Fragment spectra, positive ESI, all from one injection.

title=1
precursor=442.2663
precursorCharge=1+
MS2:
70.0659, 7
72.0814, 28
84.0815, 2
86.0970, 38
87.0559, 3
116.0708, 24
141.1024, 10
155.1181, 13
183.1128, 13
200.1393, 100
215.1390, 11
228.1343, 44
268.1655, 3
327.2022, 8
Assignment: Ion C20H36N5O6+, likely [M+H]+ of C20H35N5O6; structure open. Likely class: Carboxylic acids and derivatives. RT = 3.8 min.
Assigned peaks: 70.0659: C4H8N+ | 72.0814: C4H10N+ | 86.0970: C5H12N+ | 116.0708: C5H10NO2+ | 141.1024: C7H13N2O+ | 155.1181: C8H15N2O+ | 183.1128: C9H15N2O2+ | 200.1393: C9H18N3O2+ | 215.1390: C10H19N2O3+ | 228.1343: C10H18N3O3+
Candidates for C20H35N5O6 [M+H]+, with the chance of each: CCC(C)C(NC(=O)C(N)CC(N)=O)C(=O)NC(C(=O)N1CCCC1C(=O)O)C(C)C (in silico): 10% | CC(C)CC(NC(=O)C(N)CC(N)=O)C(=O)NC(C(=O)N1CCCC1C(=O)O)C(C)C (in silico): 3% | not listed: 87%

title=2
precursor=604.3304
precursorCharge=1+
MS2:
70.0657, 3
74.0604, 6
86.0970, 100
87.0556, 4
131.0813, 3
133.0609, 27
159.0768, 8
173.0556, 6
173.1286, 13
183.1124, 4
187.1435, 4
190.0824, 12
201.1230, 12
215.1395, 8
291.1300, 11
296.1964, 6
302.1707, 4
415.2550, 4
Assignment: By mass alone: 173.1286 C8H17N2O2+, 159.0768 C6H11N2O3+, 86.0970 C5H12N+, 74.0604 C3H8NO+. No formula scored well. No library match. RT = 3.7 min

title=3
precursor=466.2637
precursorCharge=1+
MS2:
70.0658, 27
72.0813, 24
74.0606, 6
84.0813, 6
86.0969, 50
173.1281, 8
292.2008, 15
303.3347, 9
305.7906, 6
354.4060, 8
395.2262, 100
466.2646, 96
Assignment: Ion C20H37N5NaO6+, likely [M+Na]+ of C20H37N5O6; structure open. Another ion of the same compound would help confirm this. RT = 3.8 min.
Assigned peaks: 70.0658: C4H8N+ | 72.0813: C4H10N+ | 74.0606: C3H8NO+ | 84.0813: C5H10N+ | 86.0969: C5H12N+ | 173.1281: C8H17N2O2+ | 292.2008: C14H27N3NaO2+ | 466.2646: precursor

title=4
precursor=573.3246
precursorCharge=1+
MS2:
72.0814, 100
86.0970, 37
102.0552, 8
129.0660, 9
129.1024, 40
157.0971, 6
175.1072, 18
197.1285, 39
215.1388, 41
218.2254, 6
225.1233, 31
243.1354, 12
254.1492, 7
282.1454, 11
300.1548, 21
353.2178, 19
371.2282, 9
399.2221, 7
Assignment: By mass alone: 129.1024 C6H13N2O+, 129.0660 C5H9N2O2+, 102.0552 C4H8NO2+, 86.0970 C5H12N+, 72.0814 C4H10N+. No formula scored well. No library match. RT = 3.8 min

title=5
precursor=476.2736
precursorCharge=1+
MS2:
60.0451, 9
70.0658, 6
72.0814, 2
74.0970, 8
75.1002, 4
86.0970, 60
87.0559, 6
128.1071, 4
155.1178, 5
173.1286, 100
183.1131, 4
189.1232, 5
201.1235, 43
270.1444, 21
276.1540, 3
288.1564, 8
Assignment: By mass alone: 173.1286 C8H17N2O2+, 87.0559 C3H7N2O+, 86.0970 C5H12N+, 74.0970 C4H12N+. No formula scored well. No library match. RT = 3.8 min

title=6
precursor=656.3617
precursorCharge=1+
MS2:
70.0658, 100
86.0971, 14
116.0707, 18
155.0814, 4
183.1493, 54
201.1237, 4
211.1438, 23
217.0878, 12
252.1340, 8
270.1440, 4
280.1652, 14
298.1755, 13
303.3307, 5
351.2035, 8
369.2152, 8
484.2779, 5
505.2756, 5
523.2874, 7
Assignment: By mass alone: 116.0707 C5H10NO2+, 86.0971 C5H12N+, 70.0658 C4H8N+. No formula scored well. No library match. RT = 3.7 min

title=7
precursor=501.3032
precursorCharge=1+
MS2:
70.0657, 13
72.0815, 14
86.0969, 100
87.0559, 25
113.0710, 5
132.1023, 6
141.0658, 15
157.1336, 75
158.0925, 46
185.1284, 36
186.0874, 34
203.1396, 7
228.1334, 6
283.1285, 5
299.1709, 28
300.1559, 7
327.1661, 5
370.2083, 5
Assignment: Ion C22H41N6O7+, likely [M+H]+ of C22H40N6O7; structure open. This scan alone may not settle the call. RT = 3.9 min.
Assigned peaks: 70.0657: C4H8N+ | 72.0815: C4H10N+ | 86.0969: C5H12N+ | 87.0559: C3H7N2O+ | 113.0710: C5H9N2O+ | 132.1023: C6H14NO2+ | 141.0658: C6H9N2O2+ | 157.1336: C8H17N2O+ | 158.0925: C6H12N3O2+ | 185.1284: C9H17N2O2+ | 186.0874: C7H12N3O3+ | 203.1396: C9H19N2O3+ | 300.1559: C13H22N3O5+

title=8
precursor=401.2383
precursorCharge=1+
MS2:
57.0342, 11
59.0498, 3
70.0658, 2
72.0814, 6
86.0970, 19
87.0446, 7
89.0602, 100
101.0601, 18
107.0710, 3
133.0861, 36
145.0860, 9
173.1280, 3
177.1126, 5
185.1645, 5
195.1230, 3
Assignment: By mass alone: 145.0860 C7H13O3+, 133.0861 C6H13O3+, 101.0601 C5H9O2+, 89.0602 C4H9O2+, 87.0446 C4H7O2+, 86.0970 C5H12N+, 72.0814 C4H10N+. No formula scored well. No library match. RT = 3.8 min

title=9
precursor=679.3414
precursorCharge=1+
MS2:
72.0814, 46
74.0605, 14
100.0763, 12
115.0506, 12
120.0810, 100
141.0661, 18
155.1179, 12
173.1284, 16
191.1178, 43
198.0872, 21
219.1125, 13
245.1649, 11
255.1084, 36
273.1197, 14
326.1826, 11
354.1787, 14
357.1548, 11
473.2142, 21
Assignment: By mass alone: 155.1179 C8H15N2O+, 141.0661 C6H9N2O2+, 120.0810 C8H10N+, 115.0506 C4H7N2O2+, 100.0763 C5H10NO+, 74.0605 C3H8NO+, 72.0814 C4H10N+. No formula scored well. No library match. RT = 3.6 min

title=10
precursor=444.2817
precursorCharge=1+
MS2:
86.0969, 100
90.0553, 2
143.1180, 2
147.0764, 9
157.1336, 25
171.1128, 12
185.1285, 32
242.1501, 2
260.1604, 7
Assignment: Ion C20H38N5O6+, likely [M+H]+ of C20H37N5O6; structure open. This scan alone may not settle the call. RT = 3.8 min.
Assigned peaks: 86.0969: C5H12N+ | 147.0764: C5H11N2O3+ | 157.1336: C8H17N2O+ | 171.1128: C8H15N2O2+ | 185.1285: C9H17N2O2+ | 260.1604: C11H22N3O4+

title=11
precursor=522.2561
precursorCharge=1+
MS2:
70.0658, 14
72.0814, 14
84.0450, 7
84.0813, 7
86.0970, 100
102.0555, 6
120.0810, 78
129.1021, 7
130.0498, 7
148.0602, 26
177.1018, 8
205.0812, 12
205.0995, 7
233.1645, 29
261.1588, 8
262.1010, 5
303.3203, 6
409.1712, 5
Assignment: Best ion formula, uncertain: C24H36N5O8+. RT = 3.7 min.
Assigned peaks: 70.0658: C4H8N+ | 72.0814: C4H10N+ | 84.0450: C4H6NO+ | 84.0813: C5H10N+ | 86.0970: C5H12N+ | 102.0555: C4H8NO2+ | 120.0810: C8H10N+ | 129.1021: C6H13N2O+ | 130.0498: C5H8NO3+ | 148.0602: C5H10NO4+

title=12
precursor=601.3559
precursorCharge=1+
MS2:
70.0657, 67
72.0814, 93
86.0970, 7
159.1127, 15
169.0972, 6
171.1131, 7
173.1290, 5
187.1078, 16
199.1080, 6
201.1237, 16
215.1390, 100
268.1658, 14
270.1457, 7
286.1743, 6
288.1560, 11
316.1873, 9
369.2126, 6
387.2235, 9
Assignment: By mass alone: 173.1290 C8H17N2O2+, 171.1131 C8H15N2O2+, 169.0972 C8H13N2O2+, 86.0970 C5H12N+, 72.0814 C4H10N+, 70.0657 C4H8N+. Tentative formulas, best first: C27H49N6O9+ (score 0.13, explains 85%). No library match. RT = 3.8 min

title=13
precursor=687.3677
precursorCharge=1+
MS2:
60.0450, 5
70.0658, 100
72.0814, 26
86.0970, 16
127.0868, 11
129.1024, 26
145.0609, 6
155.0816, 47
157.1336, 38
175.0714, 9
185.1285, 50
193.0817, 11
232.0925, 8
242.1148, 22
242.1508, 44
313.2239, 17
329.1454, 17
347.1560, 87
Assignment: By mass alone: 157.1336 C8H17N2O+, 155.0816 C7H11N2O2+, 145.0609 C5H9N2O3+, 129.1024 C6H13N2O+, 127.0868 C6H11N2O+, 86.0970 C5H12N+, 72.0814 C4H10N+, 70.0658 C4H8N+. No formula scored well. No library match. RT = 3.8 min

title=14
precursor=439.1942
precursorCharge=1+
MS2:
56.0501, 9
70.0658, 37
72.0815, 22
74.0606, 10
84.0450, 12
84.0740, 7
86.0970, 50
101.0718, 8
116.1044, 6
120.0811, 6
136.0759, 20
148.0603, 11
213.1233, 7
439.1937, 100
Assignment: By mass alone: 136.0759 C8H10NO+, 120.0811 C8H10N+, 86.0970 C5H12N+, 84.0450 C4H6NO+, 74.0606 C3H8NO+, 70.0658 C4H8N+. No formula scored well. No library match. RT = 3.8 min

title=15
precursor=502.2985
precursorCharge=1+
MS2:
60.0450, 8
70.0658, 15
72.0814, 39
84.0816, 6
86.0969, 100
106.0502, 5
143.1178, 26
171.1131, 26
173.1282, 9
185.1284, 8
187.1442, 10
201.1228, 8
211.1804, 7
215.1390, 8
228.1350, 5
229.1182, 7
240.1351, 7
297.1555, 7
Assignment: By mass alone: 171.1131 C8H15N2O2+, 106.0502 C3H8NO3+, 86.0969 C5H12N+, 72.0814 C4H10N+, 70.0658 C4H8N+, 60.0450 C2H6NO+. No formula scored well. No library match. RT = 3.7 min

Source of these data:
Source: Leptolyngbya boryana PCC 6306
Instrument: Q Exactive HF
Material: culture supernatant
Extract: solid phase extraction
Setting: shaking flask culture
Study: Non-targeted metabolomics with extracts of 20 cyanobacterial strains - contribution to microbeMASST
